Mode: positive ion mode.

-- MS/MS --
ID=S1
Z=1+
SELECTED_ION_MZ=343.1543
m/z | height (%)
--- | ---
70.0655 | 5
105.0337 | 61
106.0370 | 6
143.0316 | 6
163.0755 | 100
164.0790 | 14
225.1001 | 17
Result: [M+H]+ of C20H22O5; a weak lead is Di(propylene glycol) dibenzoate, CC(COCC(C)OC(=O)c1ccccc1)OC(=O)c1ccccc1 or something close to it. This scan alone may not settle the call. (p = 0.60). Observed at 1.1 min.
Assigned peaks: 163.0755 C10H11O2+; 105.0337 C7H5O+
Chance of each structure for C20H22O5 [M+H]+: 0.39 Di(propylene glycol) dibenzoate, CC(COCC(C)OC(=O)c1ccccc1)OC(=O)c1ccccc1; 0.22 2-(2-benzoyloxypropoxy)propyl benzoate, CC(COC(=O)c1ccccc1)OCC(C)OC(=O)c1ccccc1; 0.10 3-(3-benzoyloxypropoxy)propyl benzoate, O=C(OCCCOCCCOC(=O)c1ccccc1)c1ccccc1; 0.03 3-(2-benzoyloxypropoxy)propyl benzoate, CC(COCCCOC(=O)c1ccccc1)OC(=O)c1ccccc1; 0.26 other

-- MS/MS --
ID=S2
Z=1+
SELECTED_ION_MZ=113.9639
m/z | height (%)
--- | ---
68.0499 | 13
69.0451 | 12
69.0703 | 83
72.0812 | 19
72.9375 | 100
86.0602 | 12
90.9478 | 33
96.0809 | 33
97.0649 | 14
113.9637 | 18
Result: Reads as iron adduct ion (FeC2H4NO+). This scan alone may not settle the call. (p = 0.95). Observed at 1.1 min.

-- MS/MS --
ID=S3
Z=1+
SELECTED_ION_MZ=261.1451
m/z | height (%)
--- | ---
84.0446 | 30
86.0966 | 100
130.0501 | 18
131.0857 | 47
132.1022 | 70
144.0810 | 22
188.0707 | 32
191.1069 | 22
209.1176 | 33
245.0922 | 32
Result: [M+H]+ of C11H20N2O5; a weak lead is gamma-Glutamylleucine, CC(C)CC(NC(=O)CCC(N)C(=O)O)C(=O)O or something close to it. Likely class: Carboxylic acids and derivatives. (p = 0.58). Observed at 1.2 min.
Assigned peaks: 144.0810 C10H10N+; 132.1022 C6H14NO2+; 131.0857 C10H11+; 130.0501 C5H8NO3+; 86.0966 C5H12N+; 84.0446 C4H6NO+
Chance of each structure for C11H20N2O5 [M+H]+: 0.45 gamma-Glutamylleucine, CC(C)CC(NC(=O)CCC(N)C(=O)O)C(=O)O; 0.19 gamma-Glu-Ile, CCC(C)C(NC(=O)CCC(N)C(=O)O)C(=O)O; 0.04 Glu-Leu, CC(C)CC(NC(=O)C(N)CCC(=O)O)C(=O)O; 0.32 other

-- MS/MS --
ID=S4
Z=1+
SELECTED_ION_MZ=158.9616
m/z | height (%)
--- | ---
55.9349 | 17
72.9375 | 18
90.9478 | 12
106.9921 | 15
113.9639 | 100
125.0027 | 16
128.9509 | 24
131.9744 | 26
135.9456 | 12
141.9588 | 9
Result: Reads as inorganic or metal-containing ion. (p = 0.80). Observed at 1.2 min.

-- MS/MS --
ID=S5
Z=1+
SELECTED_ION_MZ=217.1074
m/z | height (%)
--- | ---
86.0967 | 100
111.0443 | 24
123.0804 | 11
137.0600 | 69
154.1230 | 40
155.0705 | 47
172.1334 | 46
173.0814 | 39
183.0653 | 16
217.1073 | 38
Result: Fragments with one fitting formula: 173.0814 C8H13O4+, 155.0705 C8H11O3+, 154.1230 C9H16NO+, 123.0804 C8H11O+, 111.0443 C6H7O2+, 86.0967 C5H12N+. Commonly read as 86.0967 (leucine or isoleucine immonium), though other structures fit. Observed at 1.2 min.

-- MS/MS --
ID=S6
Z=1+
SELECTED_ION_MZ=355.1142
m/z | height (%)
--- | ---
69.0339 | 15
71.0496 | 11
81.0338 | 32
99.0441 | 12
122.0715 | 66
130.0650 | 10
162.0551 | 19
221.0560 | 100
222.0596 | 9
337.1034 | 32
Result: Losses from the precursor: H2O to 337.1034. Fragments with one fitting formula: 130.0650 C9H8N+, 122.0715 C6H8N3+, 99.0441 C5H7O2+, 81.0338 C5H5O+, 71.0496 C4H7O+, 69.0339 C4H5O+. Observed at 1.2 min.

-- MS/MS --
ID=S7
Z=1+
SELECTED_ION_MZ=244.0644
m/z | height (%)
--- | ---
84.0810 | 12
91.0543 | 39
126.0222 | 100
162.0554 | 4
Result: Tentatively phenylacetyltaurine, O=C(Cc1ccccc1)NCCS(=O)(=O)O (C10H13NO4S, [M+H]+). (p = 0.66). Observed at 1.2 min.
Assigned peaks: 162.0554 C9H8NO2+ loss of CH6O2S; 126.0222 C2H8NO3S+; 91.0543 C7H7+; 84.0810 C5H10N+
Chance of each structure for C10H13NO4S [M+H]+: 0.66 phenylacetyltaurine, O=C(Cc1ccccc1)NCCS(=O)(=O)O; 0.34 other

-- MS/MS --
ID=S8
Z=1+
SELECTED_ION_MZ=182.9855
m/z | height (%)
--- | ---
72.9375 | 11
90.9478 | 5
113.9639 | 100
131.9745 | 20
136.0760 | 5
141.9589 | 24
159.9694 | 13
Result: Reads as inorganic or metal-containing ion. (p = 0.80). Observed at 1.2 min.

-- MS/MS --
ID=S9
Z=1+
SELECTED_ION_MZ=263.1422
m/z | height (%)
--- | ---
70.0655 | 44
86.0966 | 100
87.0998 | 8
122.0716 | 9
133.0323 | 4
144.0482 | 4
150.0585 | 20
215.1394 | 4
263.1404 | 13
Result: [M+H]+ of C11H22N2O3S; probably Leu-met, CSCCC(NC(=O)C(N)CC(C)C)C(=O)O or a near isomer. Likely class: Carboxylic acids and derivatives. (p = 0.75). Observed at 1.3 min.
Assigned peaks: 263.1404 precursor; 215.1394 C10H19N2O3+ loss of CH4S; 150.0585 C5H12NO2S+; 144.0482 C6H10NOS+; 133.0323 C5H9O2S+; 86.0966 C5H12N+; 70.0655 C4H8N+
Chance of each structure for C11H22N2O3S [M+H]+: 0.41 Leu-met, CSCCC(NC(=O)C(N)CC(C)C)C(=O)O; 0.08 H-Ile-Met-OH, CCC(C)C(N)C(=O)NC(CCSC)C(=O)O; 0.51 other

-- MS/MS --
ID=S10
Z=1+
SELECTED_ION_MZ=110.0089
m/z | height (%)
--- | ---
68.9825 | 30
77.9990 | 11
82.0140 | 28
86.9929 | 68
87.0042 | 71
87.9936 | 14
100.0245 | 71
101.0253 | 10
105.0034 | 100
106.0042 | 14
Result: Reads as magnesium adduct ion (MgC3H4NO2+). (p = 0.96). Observed at 1.3 min.

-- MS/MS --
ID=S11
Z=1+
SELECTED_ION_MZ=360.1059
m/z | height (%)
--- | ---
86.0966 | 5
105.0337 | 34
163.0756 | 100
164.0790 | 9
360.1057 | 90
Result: Likely formula C16H19NO7 ([M+Na]+, ion C16H19NNaO7+). This ion alone may not settle the call. (p = 0.89). Observed at 1.3 min.
Assigned peaks: 360.1057 precursor; 163.0756 C10H11O2+; 105.0337 C7H5O+; 86.0966 C5H12N+

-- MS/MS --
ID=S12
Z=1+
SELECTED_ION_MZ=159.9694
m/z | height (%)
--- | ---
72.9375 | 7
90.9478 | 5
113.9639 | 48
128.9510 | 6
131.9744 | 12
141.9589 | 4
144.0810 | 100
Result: Reads as inorganic or metal-containing ion. (p = 0.80). Observed at 1.3 min.

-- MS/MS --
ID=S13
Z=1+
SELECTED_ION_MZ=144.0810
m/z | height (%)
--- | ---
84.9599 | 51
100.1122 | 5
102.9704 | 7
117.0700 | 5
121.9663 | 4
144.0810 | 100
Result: Ion formula probably C10H10N+. Observed at 1.3 min.

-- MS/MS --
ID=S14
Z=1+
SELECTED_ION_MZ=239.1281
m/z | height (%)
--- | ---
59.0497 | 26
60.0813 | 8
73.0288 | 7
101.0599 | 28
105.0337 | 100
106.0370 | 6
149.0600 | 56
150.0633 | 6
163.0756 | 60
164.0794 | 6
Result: Likely formula C13H18O4 ([M+H]+, ion C13H19O4+). (p = 0.70). Observed at 1.4 min.
Assigned peaks: 163.0756 C10H11O2+ loss of C3H8O2; 149.0600 C9H9O2+ loss of C4H10O2; 105.0337 C7H5O+; 101.0599 C5H9O2+; 73.0288 C3H5O2+; 59.0497 C3H7O+

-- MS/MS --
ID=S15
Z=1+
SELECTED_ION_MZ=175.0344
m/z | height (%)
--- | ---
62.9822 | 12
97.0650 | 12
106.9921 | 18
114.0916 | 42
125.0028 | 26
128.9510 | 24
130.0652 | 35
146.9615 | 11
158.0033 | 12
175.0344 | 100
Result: No confident match or formula. Observed at 1.4 min.

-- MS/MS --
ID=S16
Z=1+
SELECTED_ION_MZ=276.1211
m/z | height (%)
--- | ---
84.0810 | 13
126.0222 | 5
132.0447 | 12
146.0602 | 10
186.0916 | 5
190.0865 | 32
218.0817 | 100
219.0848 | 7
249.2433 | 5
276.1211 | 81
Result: The ion is C13H19NNaO4+. This ion alone may not settle the call. Observed at 1.4 min.

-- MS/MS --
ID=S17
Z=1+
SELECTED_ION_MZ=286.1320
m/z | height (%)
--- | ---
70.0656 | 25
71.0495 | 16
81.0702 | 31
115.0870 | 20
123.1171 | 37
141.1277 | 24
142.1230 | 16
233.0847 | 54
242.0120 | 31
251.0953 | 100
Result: Ion formula probably C10H24NO6S+. (p = 0.70). Observed at 1.4 min.
Assigned peaks: 251.0953 C10H19O5S+ loss of H2O + NH3; 233.0847 C10H17O4S+ loss of 2 H2O + NH3; 141.1277 C9H17O+; 123.1171 C9H15+; 81.0702 C6H9+; 71.0495 C4H7O+

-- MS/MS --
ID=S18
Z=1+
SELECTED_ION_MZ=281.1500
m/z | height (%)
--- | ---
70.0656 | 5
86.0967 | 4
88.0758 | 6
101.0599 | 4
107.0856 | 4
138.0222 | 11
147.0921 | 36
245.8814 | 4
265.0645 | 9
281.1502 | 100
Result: [M+H]+ of C14H20N2O4; a weak lead is COc1cc(C=CC(=O)NCC(O)CCN)ccc1O or something close to it. This scan alone may not settle the call. (p = 0.51). Observed at 1.4 min.
Assigned peaks: 281.1502 precursor; 147.0921 C9H11N2+; 107.0856 C8H11+; 101.0599 C5H9O2+; 88.0758 C4H10NO+; 86.0967 C5H12N+; 70.0656 C4H8N+
Chance of each structure for C14H20N2O4 [M+H]+: 0.33 COc1cc(C=CC(=O)NCC(O)CCN)ccc1O; 0.09 COc1cc(C=CC(O)=NCCC(O)CN)ccc1O; 0.58 other

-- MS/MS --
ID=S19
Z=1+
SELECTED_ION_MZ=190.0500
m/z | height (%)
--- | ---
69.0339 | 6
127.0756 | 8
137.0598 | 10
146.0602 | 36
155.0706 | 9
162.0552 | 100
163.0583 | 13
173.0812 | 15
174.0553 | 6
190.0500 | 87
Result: Likely formula C10H7NO3 ([M+H]+, ion C10H8NO3+). This scan alone may not settle the call. (p = 0.91). Observed at 1.4 min.
Assigned peaks: 190.0500 precursor; 162.0552 C9H8NO2+ loss of CO; 146.0602 C9H8NO+ loss of CO2; 69.0339 C4H5O+

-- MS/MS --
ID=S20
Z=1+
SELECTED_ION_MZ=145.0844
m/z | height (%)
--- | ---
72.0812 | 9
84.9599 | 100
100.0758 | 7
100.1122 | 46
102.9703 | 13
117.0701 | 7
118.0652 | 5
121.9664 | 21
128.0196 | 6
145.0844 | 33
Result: Fragments with one fitting formula: 100.0758 C5H10NO+, 72.0812 C4H10N+. Observed at 1.4 min.

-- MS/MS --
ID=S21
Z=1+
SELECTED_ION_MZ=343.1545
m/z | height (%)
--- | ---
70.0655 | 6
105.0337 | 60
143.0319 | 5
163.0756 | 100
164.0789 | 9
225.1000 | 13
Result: [M+H]+ of C20H22O5; probably Di(propylene glycol) dibenzoate, CC(COCC(C)OC(=O)c1ccccc1)OC(=O)c1ccccc1 or a near isomer. This scan alone may not settle the call. (p = 0.84). Observed at 1.5 min.
Assigned peaks: 163.0756 C10H11O2+; 105.0337 C7H5O+
Chance of each structure for C20H22O5 [M+H]+: 0.43 Di(propylene glycol) dibenzoate, CC(COCC(C)OC(=O)c1ccccc1)OC(=O)c1ccccc1; 0.14 2-(2-benzoyloxypropoxy)propyl benzoate, CC(COC(=O)c1ccccc1)OCC(C)OC(=O)c1ccccc1; 0.07 3-(3-benzoyloxypropoxy)propyl benzoate, O=C(OCCCOCCCOC(=O)c1ccccc1)c1ccccc1; 0.04 2-(1-benzoyloxypropan-2-yloxy)propyl benzoate, CC(COC(=O)c1ccccc1)OC(C)COC(=O)c1ccccc1; 0.32 other

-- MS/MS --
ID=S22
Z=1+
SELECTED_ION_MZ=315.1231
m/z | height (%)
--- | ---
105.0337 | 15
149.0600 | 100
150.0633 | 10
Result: [M+H]+ of C18H18O5, probably Diethylene glycol dibenzoate, O=C(OCCOCCOC(=O)c1ccccc1)c1ccccc1. (p = 0.84). Observed at 1.5 min.
Assigned peaks: 149.0600 C9H9O2+; 105.0337 C7H5O+ benzoyl
Chance of each structure for C18H18O5 [M+H]+: 0.84 Diethylene glycol dibenzoate, O=C(OCCOCCOC(=O)c1ccccc1)c1ccccc1; 0.16 other

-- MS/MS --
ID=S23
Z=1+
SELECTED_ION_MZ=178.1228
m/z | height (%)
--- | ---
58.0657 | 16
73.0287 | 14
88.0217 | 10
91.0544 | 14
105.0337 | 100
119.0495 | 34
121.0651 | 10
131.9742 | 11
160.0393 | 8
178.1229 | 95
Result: Ion formula probably C11H16NO+. (p = 0.66). Observed at 1.5 min.
Assigned peaks: 178.1229 precursor; 121.0651 C8H9O+ loss of C3H7N; 119.0495 C8H7O+ loss of C3H9N; 105.0337 C7H5O+ loss of C4H11N; 91.0544 C7H7+ loss of C4H9NO; 58.0657 C3H8N+
Chance of each structure for C11H16NO [M]+: 0.10 trimethyl(phenacyl)azanium, C[N+](C)(C)CC(=O)c1ccccc1; 0.90 other

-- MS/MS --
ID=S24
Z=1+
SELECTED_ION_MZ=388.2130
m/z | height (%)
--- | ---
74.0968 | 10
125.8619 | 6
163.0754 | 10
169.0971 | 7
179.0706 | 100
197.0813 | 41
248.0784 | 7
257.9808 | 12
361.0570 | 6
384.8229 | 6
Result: Ion formula probably C22H30NO5+. This scan alone may not settle the call. (p = 0.80). Observed at 1.6 min.
Assigned peaks: 197.0813 C10H13O4+; 179.0706 C10H11O3+; 163.0754 C10H11O2+; 74.0968 C4H12N+

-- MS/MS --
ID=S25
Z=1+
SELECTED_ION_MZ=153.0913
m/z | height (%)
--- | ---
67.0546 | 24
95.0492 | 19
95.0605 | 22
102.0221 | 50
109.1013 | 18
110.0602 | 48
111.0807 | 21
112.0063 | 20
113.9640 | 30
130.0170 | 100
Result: Likely formula C9H12O2 ([M+H]+, ion C9H13O2+). Some main peaks are unassigned, so the spectrum may be mixed. Observed at 1.6 min.

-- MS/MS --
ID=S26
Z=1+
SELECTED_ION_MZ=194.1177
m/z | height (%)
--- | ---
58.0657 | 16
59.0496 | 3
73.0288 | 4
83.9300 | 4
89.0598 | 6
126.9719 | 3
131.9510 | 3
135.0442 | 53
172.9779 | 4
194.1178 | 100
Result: Ion formula probably C11H16NO2+. (p = 0.66). Observed at 1.6 min.
Assigned peaks: 194.1178 precursor; 135.0442 C8H7O2+ loss of C3H9N; 73.0288 C3H5O2+; 59.0496 C3H7O+; 58.0657 C3H8N+
Chance of each structure for C11H16NO2 [M]+: 0.37 (3-carboxyphenyl)methyl-trimethylazanium, C[N+](C)(C)Cc1cccc(C(=O)O)c1; 0.05 (4-carboxyphenyl)methyl-trimethylazanium, C[N+](C)(C)Cc1ccc(C(=O)O)cc1; 0.58 other

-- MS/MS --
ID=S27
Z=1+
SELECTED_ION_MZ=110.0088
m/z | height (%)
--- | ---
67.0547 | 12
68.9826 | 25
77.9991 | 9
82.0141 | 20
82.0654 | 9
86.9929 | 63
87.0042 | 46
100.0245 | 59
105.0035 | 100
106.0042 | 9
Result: Reads as magnesium adduct ion (MgC3H4NO2+). (p = 0.96). Observed at 1.6 min.

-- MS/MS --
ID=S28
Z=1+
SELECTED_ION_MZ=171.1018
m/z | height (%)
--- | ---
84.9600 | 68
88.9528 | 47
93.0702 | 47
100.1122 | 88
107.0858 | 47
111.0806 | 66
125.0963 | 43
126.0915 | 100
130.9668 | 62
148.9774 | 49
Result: Likely formula C9H14O3 ([M+H]+, ion C9H15O3+). Observed at 1.6 min.

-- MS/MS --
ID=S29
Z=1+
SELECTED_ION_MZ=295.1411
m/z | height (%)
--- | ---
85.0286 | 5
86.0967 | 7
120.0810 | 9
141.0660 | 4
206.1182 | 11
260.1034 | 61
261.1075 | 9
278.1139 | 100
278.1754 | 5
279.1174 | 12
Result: Likely formula C13H15N3O4 ([M+NH4]+, ion C13H19N4O4+). This scan alone may not settle the call. (p = 0.74). Observed at 1.7 min.
Assigned peaks: 278.1139 C13H16N3O4+ loss of NH3; 260.1034 C13H14N3O3+ loss of H2O + NH3; 206.1182 C12H16NO2+ loss of CH3N3O2; 141.0660 C6H9N2O2+; 120.0810 C8H10N+; 86.0967 C5H12N+; 85.0286 C4H5O2+

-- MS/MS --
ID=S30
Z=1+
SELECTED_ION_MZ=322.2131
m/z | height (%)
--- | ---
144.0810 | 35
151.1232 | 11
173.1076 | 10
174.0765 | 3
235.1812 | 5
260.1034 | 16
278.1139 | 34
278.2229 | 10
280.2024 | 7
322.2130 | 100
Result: Ion formula probably C17H28N3O3+. This scan alone may not settle the call. (p = 0.75). Observed at 1.7 min.
Assigned peaks: 322.2130 precursor; 280.2024 C15H26N3O2+ loss of C2H2O; 278.2229 C16H28N3O+ loss of CO2; 235.1812 C14H23N2O+ loss of C3H5NO2; 173.1076 C11H13N2+; 151.1232 C9H15N2+; 144.0810 C10H10N+
Chance of each structure for C17H27N3O3 [M+H]+: 0.12 CC(=O)NC(CCCCNCCCCc1cccnc1)C(=O)O (in silico); 0.88 other

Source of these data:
Organism or sample type: Mus musculus
Instrument: Q Exactive
Material: feces
Method: C18 positive mode DDA Q Exactive
Project: Maternal Infant Mouse Antibiotics
Keywords: antibiotics, milk
